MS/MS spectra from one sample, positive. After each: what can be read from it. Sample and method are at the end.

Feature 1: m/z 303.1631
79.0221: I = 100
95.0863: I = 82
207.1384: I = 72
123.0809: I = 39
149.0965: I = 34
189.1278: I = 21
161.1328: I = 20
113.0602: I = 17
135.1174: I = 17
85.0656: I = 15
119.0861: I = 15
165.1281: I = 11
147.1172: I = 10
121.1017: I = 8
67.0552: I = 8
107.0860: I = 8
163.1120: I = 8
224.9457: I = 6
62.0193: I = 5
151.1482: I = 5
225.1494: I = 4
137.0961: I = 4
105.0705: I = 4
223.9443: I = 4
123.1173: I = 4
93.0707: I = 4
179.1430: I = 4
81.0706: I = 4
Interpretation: Ranked ion formulas (unconfirmed): C15H27O4S+ (score 0.64, explains 97%). If right, neutral C15H26O4S, [M+H]+. Under C15H27O4S+: assigned ions: 225.1494 C13H21O3+, 207.1384 C13H19O2+, 189.1278 C13H17O+, 165.1281 C11H17O+, 163.1120 C11H15O+, 161.1328 C12H17+, 151.1482 C11H19+, 149.0965 C10H13O+, 147.1172 C11H15+, 135.1174 C10H15+, 123.0809 C8H11O+, 121.1017 C9H13+, 119.0861 C9H11+, 113.0602 C6H9O2+, 107.0860 C8H11+, 95.0863 C7H11+, 85.0656 C5H9O+, 79.0221 C2H7OS+, 67.0552 C5H7+. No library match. RT 1.4 min.

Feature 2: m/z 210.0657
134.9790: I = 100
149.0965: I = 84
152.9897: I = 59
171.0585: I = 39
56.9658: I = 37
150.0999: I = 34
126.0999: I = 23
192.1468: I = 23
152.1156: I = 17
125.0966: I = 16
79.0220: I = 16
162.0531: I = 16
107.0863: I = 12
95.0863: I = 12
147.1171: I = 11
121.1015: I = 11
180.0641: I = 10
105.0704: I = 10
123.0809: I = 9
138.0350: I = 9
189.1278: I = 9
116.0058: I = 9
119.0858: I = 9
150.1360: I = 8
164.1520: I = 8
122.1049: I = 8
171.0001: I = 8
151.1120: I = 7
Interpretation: By mass alone: 105.0704 C8H9+. Formula: undetermined. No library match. RT 1.4 min.

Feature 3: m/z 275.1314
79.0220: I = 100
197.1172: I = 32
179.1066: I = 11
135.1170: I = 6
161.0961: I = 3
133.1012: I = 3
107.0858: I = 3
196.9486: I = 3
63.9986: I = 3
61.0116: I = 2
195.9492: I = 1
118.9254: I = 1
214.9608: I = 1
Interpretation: Ranked ion formulas (unconfirmed): C13H23O4S+ (score 0.75, explains 85%). If right, neutral C13H22O4S, [M+H]+. Under C13H23O4S+: assigned ions: 197.1172 C11H17O3+, 179.1066 C11H15O2+, 135.1170 C10H15+, 79.0220 C2H7OS+. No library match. RT 1.5 min.

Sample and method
Organism or sample type: Alocasia macrorrhizos
Mass spectrometer: Q Exactive
Study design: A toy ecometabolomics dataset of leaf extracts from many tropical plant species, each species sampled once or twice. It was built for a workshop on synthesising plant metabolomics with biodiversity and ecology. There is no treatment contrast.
Extract: ethyl acetate (100%)
Method: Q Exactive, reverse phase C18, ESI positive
Material: leaves
Data set: sdiv ecometabolomics toydataset
